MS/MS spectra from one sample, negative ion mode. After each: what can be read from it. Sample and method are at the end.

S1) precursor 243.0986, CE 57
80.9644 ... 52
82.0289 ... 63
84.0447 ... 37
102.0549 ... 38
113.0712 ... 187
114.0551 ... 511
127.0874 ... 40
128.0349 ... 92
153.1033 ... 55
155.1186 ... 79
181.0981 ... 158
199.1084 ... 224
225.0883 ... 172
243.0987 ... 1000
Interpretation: [M-H]- of C10H16N2O5; a weak lead is Prolylglutamic acid, O=C(O)CCC(NC(=O)C1CCCN1)C(=O)O or something close to it. Class: Carboxylic acids and derivatives. Estimated probability 0.60. Elutes at 2.8 min.
Ranked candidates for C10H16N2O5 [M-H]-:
Prolylglutamic acid, O=C(O)CCC(NC(=O)C1CCCN1)C(=O)O 60%
something else 40%
Peak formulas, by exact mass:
82.0289 C4H4NO-
84.0447 C4H6NO-
102.0549 C4H8NO2-
113.0712 C5H9N2O-
114.0551 C5H8NO2-
127.0874 C6H11N2O-
128.0349 C5H6NO3-
153.1033 C8H13N2O- (loss of C2H2O4)
155.1186 C8H15N2O- (loss of C2O4)
181.0981 C9H13N2O2- (loss of CH2O3)
199.1084 C9H15N2O3- (loss of CO2)
225.0883 C10H13N2O4- (loss of H2O)
243.0987 C10H15N2O5- (precursor)

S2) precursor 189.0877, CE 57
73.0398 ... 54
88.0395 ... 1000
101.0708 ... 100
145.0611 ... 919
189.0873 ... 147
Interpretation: [M-H]- of C7H14N2O4; a weak lead is H-thr-ala-oh, CC(NC(=O)C(N)C(C)O)C(=O)O or something close to it. Class: Carboxylic acids and derivatives. Estimated probability 0.57. Elutes at 2.8 min.
Ranked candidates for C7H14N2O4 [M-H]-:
H-thr-ala-oh, CC(NC(=O)C(N)C(C)O)C(=O)O 57%
something else 43%
Peak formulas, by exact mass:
73.0398 C2H5N2O-
88.0395 C3H6NO2-
101.0708 C4H9N2O- (loss of C3H4O3)
145.0611 C5H9N2O3- (loss of C2H4O)
189.0873 C7H13N2O4- (precursor)

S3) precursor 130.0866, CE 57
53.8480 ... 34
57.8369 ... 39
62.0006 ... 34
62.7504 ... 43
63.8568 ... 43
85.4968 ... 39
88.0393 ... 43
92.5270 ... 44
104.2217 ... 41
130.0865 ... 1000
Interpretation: Best ion formula, uncertain: C6H12NO2-. This scan alone may not settle the call. Elutes at 2.8 min.

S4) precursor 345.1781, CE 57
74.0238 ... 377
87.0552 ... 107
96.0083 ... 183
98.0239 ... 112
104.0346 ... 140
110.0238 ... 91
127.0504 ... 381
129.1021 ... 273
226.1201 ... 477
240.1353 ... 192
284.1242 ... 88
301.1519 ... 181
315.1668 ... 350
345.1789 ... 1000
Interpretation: Likely magnesium adduct ion: MgC18H27NO4-. Estimated probability 0.54. Elutes at 2.8 min.

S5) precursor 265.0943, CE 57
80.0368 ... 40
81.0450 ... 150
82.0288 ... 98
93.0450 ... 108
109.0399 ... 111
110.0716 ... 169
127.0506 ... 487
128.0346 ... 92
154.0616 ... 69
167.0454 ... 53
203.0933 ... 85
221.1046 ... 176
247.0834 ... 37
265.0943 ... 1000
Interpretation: [M-H]- of C11H14N4O4; probably O=C1CCC(C(=O)NC(Cc2cnc[nH]2)C(=O)O)N1 or a near isomer. Class: Carboxylic acids and derivatives. Estimated probability 0.71. Elutes at 2.8 min.
Ranked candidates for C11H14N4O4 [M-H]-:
O=C1CCC(C(=O)NC(Cc2cnc[nH]2)C(=O)O)N1 71%
something else 29%
Peak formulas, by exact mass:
81.0450 C4H5N2-
82.0288 C4H4NO-
93.0450 C5H5N2-
109.0399 C5H5N2O-
110.0716 C5H8N3-
127.0506 C5H7N2O2-
128.0346 C5H6NO3-
154.0616 C6H8N3O2-
167.0454 C7H7N2O3- (loss of C4H6N2O)
203.0933 C10H11N4O- (loss of CH2O3)
221.1046 C10H13N4O2- (loss of CO2)
247.0834 C11H11N4O3- (loss of H2O)
265.0943 C11H13N4O4- (precursor)

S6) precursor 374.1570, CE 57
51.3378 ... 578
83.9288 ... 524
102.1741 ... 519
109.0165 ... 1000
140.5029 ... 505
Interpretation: Ion formula C15H24N3O8-; adduct and structure open. This scan alone may not settle the call. Some main peaks are unassigned, so the spectrum may be mixed. Elutes at 2.8 min.

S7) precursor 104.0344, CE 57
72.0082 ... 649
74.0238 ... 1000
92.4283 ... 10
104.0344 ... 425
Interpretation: [M-H]- of C3H7NO3, probably SERINE, NC(CO)C(=O)O. Class: Carboxylic acids and derivatives. This scan alone may not settle the call. Estimated probability 0.86. Elutes at 2.8 min.
Ranked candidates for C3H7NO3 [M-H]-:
SERINE, NC(CO)C(=O)O 86%
something else 14%
Peak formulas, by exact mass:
72.0082 C2H2NO2- (loss of CH4O)
74.0238 C2H4NO2- glycinate
104.0344 C3H6NO3- (precursor)

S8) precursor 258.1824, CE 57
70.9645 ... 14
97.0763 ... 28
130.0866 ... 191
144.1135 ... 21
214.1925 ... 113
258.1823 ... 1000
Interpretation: [M-H]- of C12H25N3O3; probably H-Lys-Leu-OH, CC(C)CC(NC(=O)C(N)CCCCN)C(=O)O or a near isomer. Class: Carboxylic acids and derivatives. Estimated probability 0.72. Elutes at 2.8 min.
Ranked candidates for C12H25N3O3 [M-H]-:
H-Lys-Leu-OH, CC(C)CC(NC(=O)C(N)CCCCN)C(=O)O 38%
Lysyl-Isoleucine, CCC(C)C(NC(=O)C(N)CCCCN)C(=O)O 14%
something else 48%
Peak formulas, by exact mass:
97.0763 C5H9N2-
130.0866 C6H12NO2-
144.1135 C6H14N3O-
214.1925 C11H24N3O- (loss of CO2)
258.1823 C12H24N3O3- (precursor)

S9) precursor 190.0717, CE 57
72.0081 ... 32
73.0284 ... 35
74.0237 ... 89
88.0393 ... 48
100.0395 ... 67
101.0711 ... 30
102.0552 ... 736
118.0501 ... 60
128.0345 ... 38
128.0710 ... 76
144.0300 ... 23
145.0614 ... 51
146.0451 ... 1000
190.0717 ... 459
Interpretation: Tentatively N-lactoylthreonine, CC(O)C(=O)NC(C(=O)O)C(C)O (C7H13NO5, [M-H]-). Class: Carboxylic acids and derivatives. Estimated probability 0.64. Elutes at 2.8 min.
Ranked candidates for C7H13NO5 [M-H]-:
N-lactoylthreonine, CC(O)C(=O)NC(C(=O)O)C(C)O 64%
something else 36%
Peak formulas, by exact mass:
74.0237 C2H4NO2-
88.0393 C3H6NO2-
100.0395 C4H6NO2- (loss of C3H6O3)
102.0552 C4H8NO2- (loss of C3H4O3)
118.0501 C4H8NO3- (loss of C3H4O2)
128.0710 C6H10NO2- (loss of CH2O3)
146.0451 C5H8NO4- (loss of C2H4O)
190.0717 C7H12NO5- (precursor)

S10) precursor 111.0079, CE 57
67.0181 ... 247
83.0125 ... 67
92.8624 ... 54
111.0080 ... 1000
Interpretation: C5H3O3-; most likely C5H4O3 as [M-H]-. No structure assigned. This scan alone may not settle the call. Estimated probability 0.84. Elutes at 2.8 min.
Ranked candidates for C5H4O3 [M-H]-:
Itaconic anhydride, C=C1CC(=O)OC1=O 26%
3-Furoic acid, O=C(O)c1ccoc1 7%
something else 67%
Peak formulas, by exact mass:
67.0181 C4H3O- (loss of CO2)
83.0125 C4H3O2- (loss of CO)
111.0080 C5H3O3- (precursor)

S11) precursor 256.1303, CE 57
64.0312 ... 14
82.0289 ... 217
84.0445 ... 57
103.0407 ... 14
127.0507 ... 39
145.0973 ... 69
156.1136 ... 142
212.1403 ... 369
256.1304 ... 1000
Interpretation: [M-H]- of C11H19N3O4; probably PyroGlu-Lys, NCCCCC(NC(=O)C1CCC(=O)N1)C(=O)O or a near isomer. Class: Carboxylic acids and derivatives. Estimated probability 0.70. Elutes at 2.8 min.
Ranked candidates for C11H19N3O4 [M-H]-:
PyroGlu-Lys, NCCCCC(NC(=O)C1CCC(=O)N1)C(=O)O 70%
something else 30%
Peak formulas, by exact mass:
82.0289 C4H4NO-
84.0445 C4H6NO-
127.0507 C5H7N2O2-
145.0973 C6H13N2O2-
156.1136 C7H14N3O-
212.1403 C10H18N3O2- (loss of CO2)
256.1304 C11H18N3O4- (precursor)

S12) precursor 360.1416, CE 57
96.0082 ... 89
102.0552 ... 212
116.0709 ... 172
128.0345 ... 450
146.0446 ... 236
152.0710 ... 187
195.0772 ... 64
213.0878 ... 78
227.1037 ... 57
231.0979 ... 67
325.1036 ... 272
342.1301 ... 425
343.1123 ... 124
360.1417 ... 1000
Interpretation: [M-H]- of C14H23N3O8; probably Asp-Val-Glu, CC(C)C(NC(=O)C(N)CC(=O)O)C(=O)NC(CCC(=O)O)C(=O)O or a near isomer. Class: Polypeptides. Estimated probability 0.70. Elutes at 2.8 min.
Ranked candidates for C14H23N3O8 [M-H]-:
Asp-Val-Glu, CC(C)C(NC(=O)C(N)CC(=O)O)C(=O)NC(CCC(=O)O)C(=O)O 70%
something else 30%
Peak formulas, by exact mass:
96.0082 C4H2NO2-
102.0552 C4H8NO2-
116.0709 C5H10NO2-
128.0345 C5H6NO3-
146.0446 C5H8NO4-
152.0710 C8H10NO2-
195.0772 C9H11N2O3-
213.0878 C9H13N2O4-
227.1037 C10H15N2O4-
231.0979 C9H15N2O5-
325.1036 C14H17N2O7- (loss of H2O + NH3)
342.1301 C14H20N3O7- (loss of H2O)
343.1123 C14H19N2O8- (loss of NH3)
360.1417 C14H22N3O8- (precursor)

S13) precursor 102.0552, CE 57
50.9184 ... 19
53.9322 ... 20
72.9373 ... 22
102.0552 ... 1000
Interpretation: Ion formula C4H8NO2-; adduct and structure open. Possibly formed in the source. Elutes at 2.8 min.

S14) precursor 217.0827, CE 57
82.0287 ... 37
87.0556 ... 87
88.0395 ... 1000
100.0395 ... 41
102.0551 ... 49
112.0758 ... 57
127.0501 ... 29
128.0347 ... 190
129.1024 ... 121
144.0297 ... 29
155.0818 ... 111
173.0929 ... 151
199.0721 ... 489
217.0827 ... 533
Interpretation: [M-H]- of C8H14N2O5; probably Alanine glutamate, CC(N)C(=O)NC(CCC(=O)O)C(=O)O or a near isomer. Class: Carboxylic acids and derivatives. Estimated probability 0.76. Elutes at 2.8 min.
Ranked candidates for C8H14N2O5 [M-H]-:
Alanine glutamate, CC(N)C(=O)NC(CCC(=O)O)C(=O)O 76%
something else 24%
Peak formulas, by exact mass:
87.0556 C3H7N2O-
88.0395 C3H6NO2-
100.0395 C4H6NO2-
102.0551 C4H8NO2-
112.0758 C6H10NO-
128.0347 C5H6NO3- (loss of C3H7NO2)
129.1024 C6H13N2O- (loss of C2O4)
155.0818 C7H11N2O2- (loss of CH2O3)
173.0929 C7H13N2O3- (loss of CO2)
199.0721 C8H11N2O4- (loss of H2O)
217.0827 C8H13N2O5- (precursor)

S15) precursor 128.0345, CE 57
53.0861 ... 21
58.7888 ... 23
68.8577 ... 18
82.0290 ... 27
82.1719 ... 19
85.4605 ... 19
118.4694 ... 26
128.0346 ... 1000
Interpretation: Ion formula C5H6NO3-; adduct and structure open. This scan alone may not settle the call. Elutes at 2.8 min.

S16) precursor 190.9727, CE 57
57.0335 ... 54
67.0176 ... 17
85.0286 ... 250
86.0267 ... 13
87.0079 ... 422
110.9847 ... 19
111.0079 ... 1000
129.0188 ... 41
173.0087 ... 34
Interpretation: Not annotated. The spectrum may be mixed. Elutes at 2.8 min.

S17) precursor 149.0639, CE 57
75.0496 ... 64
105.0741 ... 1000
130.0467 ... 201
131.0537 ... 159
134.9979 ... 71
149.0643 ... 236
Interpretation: Best ion formula, uncertain: C6H13O2S-. This scan alone may not settle the call. Estimated probability 0.74. Elutes at 2.8 min.
Peak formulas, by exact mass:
105.0741 C5H13S- (loss of CO2)
131.0537 C6H11OS- (loss of H2O)
149.0643 C6H13O2S- (precursor)

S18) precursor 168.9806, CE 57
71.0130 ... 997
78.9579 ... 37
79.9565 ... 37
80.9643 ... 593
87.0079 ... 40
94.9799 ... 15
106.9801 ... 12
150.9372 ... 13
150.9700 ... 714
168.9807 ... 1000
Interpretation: [M-H]- of C3H6O6S, probably 3-sulfolactic acid, O=C(O)C(O)CS(=O)(=O)O. Estimated probability 0.77. Elutes at 2.8 min.
Ranked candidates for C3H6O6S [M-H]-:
3-sulfolactic acid, O=C(O)C(O)CS(=O)(=O)O 77%
something else 23%
Peak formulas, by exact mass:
71.0130 C3H3O2- (loss of H2O4S)
80.9643 HO3S- (loss of C3H4O3)
150.9700 C3H3O5S- (loss of H2O)
168.9807 C3H5O6S- (precursor)

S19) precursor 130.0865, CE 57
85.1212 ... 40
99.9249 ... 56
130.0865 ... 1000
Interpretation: Best ion formula, uncertain: C6H12NO2-. This scan alone may not settle the call. Elutes at 2.8 min.

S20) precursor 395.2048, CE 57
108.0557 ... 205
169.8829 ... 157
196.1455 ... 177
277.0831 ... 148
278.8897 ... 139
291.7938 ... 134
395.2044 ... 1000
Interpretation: C17H27N6O5-; most likely C17H28N6O5 as [M-H]-. No structure assigned. Class: Polypeptides. This scan alone may not settle the call. Estimated probability 0.88. Elutes at 2.9 min.
Peak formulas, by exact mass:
108.0557 C5H6N3-
277.0831 C13H13N2O5-
395.2044 C17H27N6O5- (precursor)

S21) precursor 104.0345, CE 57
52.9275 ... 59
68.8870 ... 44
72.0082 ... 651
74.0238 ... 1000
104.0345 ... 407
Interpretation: C3H6NO3-; most likely C3H7NO3 as [M-H]-. No structure assigned. Estimated probability 0.73. Elutes at 2.9 min.
Ranked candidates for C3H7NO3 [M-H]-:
SERINE, NC(CO)C(=O)O 11%
2,3-dihydroxypropanamide, NC(=O)C(O)CO 5%
something else 84%
Peak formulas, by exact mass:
72.0082 C2H2NO2- (loss of CH4O)
74.0238 C2H4NO2- (loss of CH2O)
104.0345 C3H6NO3- (precursor)

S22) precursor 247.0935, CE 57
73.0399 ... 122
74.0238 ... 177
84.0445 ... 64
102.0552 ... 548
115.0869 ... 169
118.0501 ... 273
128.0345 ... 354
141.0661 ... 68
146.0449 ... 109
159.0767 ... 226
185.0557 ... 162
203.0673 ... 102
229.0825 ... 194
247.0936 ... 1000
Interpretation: [M-H]- of C9H16N2O6; a weak lead is Thr-Glu, CC(O)C(N)C(=O)NC(CCC(=O)O)C(=O)O or something close to it. Class: Carboxylic acids and derivatives. Estimated probability 0.66. Elutes at 2.9 min.
Ranked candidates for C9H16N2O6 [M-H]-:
Thr-Glu, CC(O)C(N)C(=O)NC(CCC(=O)O)C(=O)O 66%
something else 34%
Peak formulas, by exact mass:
73.0399 C2H5N2O-
74.0238 C2H4NO2-
84.0445 C4H6NO-
102.0552 C4H8NO2-
115.0869 C5H11N2O-
118.0501 C4H8NO3-
128.0345 C5H6NO3-
141.0661 C6H9N2O2-
146.0449 C5H8NO4-
159.0767 C6H11N2O3- (loss of C3H4O3)
185.0557 C7H9N2O4- (loss of C2H6O2)
203.0673 C7H11N2O5- (loss of C2H4O)
229.0825 C9H13N2O5- (loss of H2O)
247.0936 C9H15N2O6- (precursor)

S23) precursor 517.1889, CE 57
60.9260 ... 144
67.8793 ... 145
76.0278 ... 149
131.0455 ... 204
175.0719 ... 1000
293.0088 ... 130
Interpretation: Formula candidates: C18H33N2O15-, score 0.16. Elutes at 2.9 min.

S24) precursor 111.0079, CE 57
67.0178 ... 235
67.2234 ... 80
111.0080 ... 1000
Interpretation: C5H3O3-; most likely C5H4O3 as [M-H]-. No structure assigned. This scan alone may not settle the call. Estimated probability 0.91. Elutes at 2.9 min.
Ranked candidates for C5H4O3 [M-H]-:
3-Furoic acid, O=C(O)c1ccoc1 37%
something else 63%
Peak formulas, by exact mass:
67.0178 C4H3O- (loss of CO2)
111.0080 C5H3O3- (precursor)

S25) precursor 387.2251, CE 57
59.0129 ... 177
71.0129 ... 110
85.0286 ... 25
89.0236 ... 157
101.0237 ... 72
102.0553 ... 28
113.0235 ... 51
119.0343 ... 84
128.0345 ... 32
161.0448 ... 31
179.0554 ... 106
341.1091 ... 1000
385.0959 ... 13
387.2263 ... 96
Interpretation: Likely magnesium adduct ion: MgC15H38NO6Cl-. Estimated probability 0.51. The spectrum may be mixed. Elutes at 2.9 min.

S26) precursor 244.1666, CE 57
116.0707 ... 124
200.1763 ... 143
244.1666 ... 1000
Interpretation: [M-H]- of C11H23N3O3; a weak lead is Lysylvaline, CC(C)C(NC(=O)C(N)CCCCN)C(=O)O or something close to it. Class: Carboxylic acids and derivatives. Estimated probability 0.67. Elutes at 2.9 min.
Ranked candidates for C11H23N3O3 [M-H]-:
Lysylvaline, CC(C)C(NC(=O)C(N)CCCCN)C(=O)O 67%
something else 33%
Peak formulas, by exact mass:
116.0707 C5H10NO2-
200.1763 C10H22N3O- (loss of CO2)
244.1666 C11H22N3O3- (precursor)

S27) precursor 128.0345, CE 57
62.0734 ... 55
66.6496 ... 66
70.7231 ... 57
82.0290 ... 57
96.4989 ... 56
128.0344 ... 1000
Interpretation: Ion formula C5H6NO3-; adduct and structure open. Another ion of the same compound would help confirm this. Elutes at 2.9 min.

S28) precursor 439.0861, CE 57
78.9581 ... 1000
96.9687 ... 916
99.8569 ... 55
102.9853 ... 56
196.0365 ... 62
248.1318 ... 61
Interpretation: Likely inorganic or metal-containing ion. Estimated probability 0.65. Elutes at 2.9 min.

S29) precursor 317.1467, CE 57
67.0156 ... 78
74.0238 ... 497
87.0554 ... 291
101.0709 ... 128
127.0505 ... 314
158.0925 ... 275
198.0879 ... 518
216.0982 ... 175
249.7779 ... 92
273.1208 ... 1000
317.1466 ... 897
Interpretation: C12H21N4O6-; most likely C12H22N4O6 as [M-H]-. No structure assigned. Estimated probability 0.99. Elutes at 2.9 min.
Ranked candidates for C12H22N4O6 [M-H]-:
Ala-Gln-Thr, CC(N)C(=O)NC(CCC(N)=O)C(=O)NC(C(=O)O)C(C)O 7%
Gln-Ala-Thr, CC(NC(=O)C(N)CCC(N)=O)C(=O)NC(C(=O)O)C(C)O 3%
something else 90%
Peak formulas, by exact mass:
74.0238 C2H4NO2-
87.0554 C3H7N2O-
101.0709 C4H9N2O-
127.0505 C5H7N2O2-
158.0925 C6H12N3O2-
198.0879 C8H12N3O3-
216.0982 C8H14N3O4-
317.1466 C12H21N4O6- (precursor)

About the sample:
MS platform: Thermo Q Exactive HF hybrid Orbitrap
Material: bacterial growth medium
Run type: medium control
Medium: Brain Heart Infusion
Dose: 20 µM
Treatment: PicrotinPicrotoxinin
Sample metadata: sample source: bacterial growth media
Title: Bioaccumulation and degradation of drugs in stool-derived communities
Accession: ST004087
